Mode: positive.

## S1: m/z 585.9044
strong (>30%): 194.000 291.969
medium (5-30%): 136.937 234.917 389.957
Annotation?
Likely inorganic or metal-containing ion. Confidence 0.80. It comes off at 4.9 min.

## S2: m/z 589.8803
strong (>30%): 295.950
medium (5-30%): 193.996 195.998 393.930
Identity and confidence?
Likely inorganic or metal-containing ion. Confidence 0.80. It comes off at 4.9 min.

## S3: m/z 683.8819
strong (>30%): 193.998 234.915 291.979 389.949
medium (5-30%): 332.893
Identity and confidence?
Likely inorganic or metal-containing ion. Confidence 0.80. It comes off at 4.9 min.

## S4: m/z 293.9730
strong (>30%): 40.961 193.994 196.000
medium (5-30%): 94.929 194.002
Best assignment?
Likely inorganic or metal-containing ion. Confidence 0.80. It comes off at 4.9 min.

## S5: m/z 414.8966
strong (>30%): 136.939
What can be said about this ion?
Likely inorganic or metal-containing ion. This scan alone may not settle the call. Confidence 0.78. It comes off at 4.9 min.

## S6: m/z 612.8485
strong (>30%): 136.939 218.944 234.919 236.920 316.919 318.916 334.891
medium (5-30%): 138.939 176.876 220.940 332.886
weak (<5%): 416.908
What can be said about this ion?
Likely inorganic or metal-containing ion. Confidence 0.80. It comes off at 4.9 min.

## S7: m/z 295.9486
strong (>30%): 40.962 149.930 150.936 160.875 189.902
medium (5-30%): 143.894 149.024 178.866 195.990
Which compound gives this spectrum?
Likely inorganic or metal-containing ion. Confidence 0.65. It comes off at 4.9 min.

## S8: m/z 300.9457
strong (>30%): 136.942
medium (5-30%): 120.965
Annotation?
Likely inorganic or metal-containing ion. This scan alone may not settle the call. Confidence 0.78. It comes off at 4.9 min.

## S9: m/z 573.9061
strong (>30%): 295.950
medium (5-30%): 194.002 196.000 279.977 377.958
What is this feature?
Likely inorganic or metal-containing ion. Confidence 0.65. It comes off at 4.9 min.

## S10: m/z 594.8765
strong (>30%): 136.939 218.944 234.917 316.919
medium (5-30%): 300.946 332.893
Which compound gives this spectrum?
Likely inorganic or metal-containing ion. Confidence 0.80. It comes off at 4.9 min.

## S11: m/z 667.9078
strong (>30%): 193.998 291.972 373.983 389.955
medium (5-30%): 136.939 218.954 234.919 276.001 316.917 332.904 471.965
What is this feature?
Likely inorganic or metal-containing ion. Confidence 0.80. It comes off at 4.9 min.

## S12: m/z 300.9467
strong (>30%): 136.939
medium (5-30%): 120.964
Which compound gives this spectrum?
Likely inorganic or metal-containing ion. This scan alone may not settle the call. Confidence 0.78. It comes off at 4.9 min.

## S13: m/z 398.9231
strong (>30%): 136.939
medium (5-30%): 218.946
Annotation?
Likely inorganic or metal-containing ion. Confidence 0.80. It comes off at 4.9 min.

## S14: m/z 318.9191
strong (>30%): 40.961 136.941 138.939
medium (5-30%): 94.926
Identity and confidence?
Likely inorganic or metal-containing ion. Confidence 0.80. It comes off at 4.9 min.

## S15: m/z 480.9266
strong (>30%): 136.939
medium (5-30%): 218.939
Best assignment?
Likely inorganic or metal-containing ion. Confidence 0.80. It comes off at 4.9 min.

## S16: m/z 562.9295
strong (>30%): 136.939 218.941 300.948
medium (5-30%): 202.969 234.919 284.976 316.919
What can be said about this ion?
Likely inorganic or metal-containing ion. Confidence 0.80. It comes off at 4.9 min.

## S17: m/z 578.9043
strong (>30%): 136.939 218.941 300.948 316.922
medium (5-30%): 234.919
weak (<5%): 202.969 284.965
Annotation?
Likely inorganic or metal-containing ion. Confidence 0.80. It comes off at 4.9 min.

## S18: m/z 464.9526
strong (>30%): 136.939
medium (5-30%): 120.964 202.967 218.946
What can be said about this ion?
Likely inorganic or metal-containing ion. Confidence 0.80. It comes off at 4.9 min.

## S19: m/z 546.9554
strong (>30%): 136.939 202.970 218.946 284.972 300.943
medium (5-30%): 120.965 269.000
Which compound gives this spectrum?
Likely inorganic or metal-containing ion. Confidence 0.80. It comes off at 4.9 min.

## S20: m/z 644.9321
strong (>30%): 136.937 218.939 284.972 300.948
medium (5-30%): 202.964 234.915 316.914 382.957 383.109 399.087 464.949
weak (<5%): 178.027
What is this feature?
Likely inorganic or metal-containing ion. Confidence 0.80. It comes off at 4.9 min.

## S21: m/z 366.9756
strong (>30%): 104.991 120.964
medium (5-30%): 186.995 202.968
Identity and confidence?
Reads as salt cluster ion (C6H12O10PNa4+). Confidence 0.93. It comes off at 4.9 min.

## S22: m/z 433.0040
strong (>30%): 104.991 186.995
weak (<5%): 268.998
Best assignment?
Reads as salt cluster ion (C10H15O10Na6+). Confidence 0.87. It comes off at 4.9 min.

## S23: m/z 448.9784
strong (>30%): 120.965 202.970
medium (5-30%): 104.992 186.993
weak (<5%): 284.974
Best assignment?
Likely inorganic or metal-containing ion. Confidence 0.80. It comes off at 4.9 min.

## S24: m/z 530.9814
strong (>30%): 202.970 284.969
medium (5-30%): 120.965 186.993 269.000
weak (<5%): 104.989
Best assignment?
Likely inorganic or metal-containing ion. Confidence 0.80. It comes off at 4.9 min.

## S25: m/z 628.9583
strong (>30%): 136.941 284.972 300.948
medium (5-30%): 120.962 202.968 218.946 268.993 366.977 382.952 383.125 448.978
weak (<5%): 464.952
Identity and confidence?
Likely inorganic or metal-containing ion. Confidence 0.80. It comes off at 4.9 min.

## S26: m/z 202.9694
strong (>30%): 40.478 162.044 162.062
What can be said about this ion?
Reads as salt cluster ion (C2H6O6PNa2+). This scan alone may not settle the call. Confidence 0.95. It comes off at 5.0 min.

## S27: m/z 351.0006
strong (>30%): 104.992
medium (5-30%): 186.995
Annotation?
Reads as salt cluster ion (C8H12O8Na5+). Confidence 0.93. It comes off at 5.0 min.

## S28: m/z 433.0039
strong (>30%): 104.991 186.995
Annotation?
Reads as salt cluster ion (C10H15O10Na6+). Confidence 0.87. It comes off at 5.0 min.

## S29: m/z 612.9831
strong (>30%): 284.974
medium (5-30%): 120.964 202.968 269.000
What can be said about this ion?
Likely inorganic or metal-containing ion. Confidence 0.80. It comes off at 5.0 min.

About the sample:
Sample origin: Homo sapiens
Instrument: ABI Sciex 6600 TripleTOF
Run details: strain: PLC/PRF/5 (PLC) hepatocellular carcinoma cell line; material: Cultured cells; genotype: circLARP2 knockout; chromatography: HILIC; ACQUITY UPLC BEH Amide (100 x 2.1mm,1.7um)
Title: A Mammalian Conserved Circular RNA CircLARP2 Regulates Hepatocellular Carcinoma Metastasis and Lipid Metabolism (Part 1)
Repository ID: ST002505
